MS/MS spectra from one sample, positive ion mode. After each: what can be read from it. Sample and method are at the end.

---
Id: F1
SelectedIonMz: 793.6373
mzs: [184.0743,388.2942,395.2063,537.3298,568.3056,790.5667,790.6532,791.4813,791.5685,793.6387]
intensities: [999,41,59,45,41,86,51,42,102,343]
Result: Likely formula C43H86NO8P ([M+NH4]+, ion C43H90N2O8P+). (p = 0.83). RT 9.5 min.
Assigned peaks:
m/z 184.0743 C5H15NO4P+
m/z 793.6387 precursor

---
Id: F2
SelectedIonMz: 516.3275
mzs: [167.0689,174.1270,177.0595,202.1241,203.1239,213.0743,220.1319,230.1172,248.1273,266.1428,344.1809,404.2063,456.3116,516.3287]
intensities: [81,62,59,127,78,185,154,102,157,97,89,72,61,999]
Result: Likely formula C28H47NO6 ([M+Na]+, ion C28H47NNaO6+). A better scan would help confirm this. (p = 0.76). RT 9.5 min.
Assigned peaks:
m/z 167.0689 C7H12NaO3+
m/z 202.1241 C13H16NO+
m/z 213.0743 C8H14NaO5+
m/z 404.2063 C20H31NNaO6+
m/z 516.3287 precursor

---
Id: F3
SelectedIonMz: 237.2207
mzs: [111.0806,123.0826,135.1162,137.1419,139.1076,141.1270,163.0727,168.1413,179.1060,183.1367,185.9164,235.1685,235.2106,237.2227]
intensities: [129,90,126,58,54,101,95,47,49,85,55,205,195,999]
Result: Composition C16H29O+; not identified further. A better scan would help confirm this. RT 9.5 min.

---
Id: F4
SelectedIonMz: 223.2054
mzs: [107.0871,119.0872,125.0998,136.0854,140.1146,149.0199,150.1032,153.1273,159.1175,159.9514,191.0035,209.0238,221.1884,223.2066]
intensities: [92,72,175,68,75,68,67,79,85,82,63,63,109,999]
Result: Likely formula C15H26O ([M+H]+, ion C15H27O+). RT 9.6 min.

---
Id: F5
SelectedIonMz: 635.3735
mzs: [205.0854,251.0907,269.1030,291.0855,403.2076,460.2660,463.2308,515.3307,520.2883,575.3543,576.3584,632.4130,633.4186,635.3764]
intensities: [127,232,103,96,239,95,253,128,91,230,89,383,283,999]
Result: Likely formula C33H56O10 ([M+Na]+, ion C33H56NaO10+). (p = 0.78). RT 9.6 min.
Assigned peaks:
m/z 269.1030 C13H17O6+
m/z 403.2076 C21H32NaO6+
m/z 463.2308 C23H36NaO8+
m/z 575.3543 C31H52NaO8+ loss of C2H4O2
m/z 635.3764 precursor

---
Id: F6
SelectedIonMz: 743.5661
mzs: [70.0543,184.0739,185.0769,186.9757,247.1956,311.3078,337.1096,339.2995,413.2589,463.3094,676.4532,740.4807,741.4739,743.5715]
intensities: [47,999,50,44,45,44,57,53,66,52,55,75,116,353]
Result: A weak lead: SM 36:3;O3, C41H79N2O7P, [M+H]+. A better scan would help confirm this. (p = 0.69). RT 9.7 min.
Assigned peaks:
m/z 184.0739 C5H15NO4P+
m/z 311.3078 C19H39N2O+
m/z 339.2995 C20H39N2O2+
m/z 413.2589 C21H38N2O4P+
m/z 743.5715 precursor

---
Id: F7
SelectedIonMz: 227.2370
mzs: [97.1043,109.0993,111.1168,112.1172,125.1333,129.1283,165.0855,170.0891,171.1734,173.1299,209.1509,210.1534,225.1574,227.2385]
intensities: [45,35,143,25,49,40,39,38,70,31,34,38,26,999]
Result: Likely formula C15H30O ([M+H]+, ion C15H31O+). RT 9.7 min.

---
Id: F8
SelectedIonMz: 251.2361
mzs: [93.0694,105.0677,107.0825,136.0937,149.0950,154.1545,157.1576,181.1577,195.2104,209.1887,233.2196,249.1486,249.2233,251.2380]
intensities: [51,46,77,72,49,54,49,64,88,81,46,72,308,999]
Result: Likely formula C17H30O ([M+H]+, ion C17H31O+). RT 9.8 min.

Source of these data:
Source: Tunicata
Instrument: Bruker Maxis qTOF
Preparation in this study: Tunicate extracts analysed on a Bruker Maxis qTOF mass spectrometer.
Method: Bruker Maxis qTOF
Material: tunicate extract
Setting: South Africa marine collection
Project: South African Tunicate Collection
Repository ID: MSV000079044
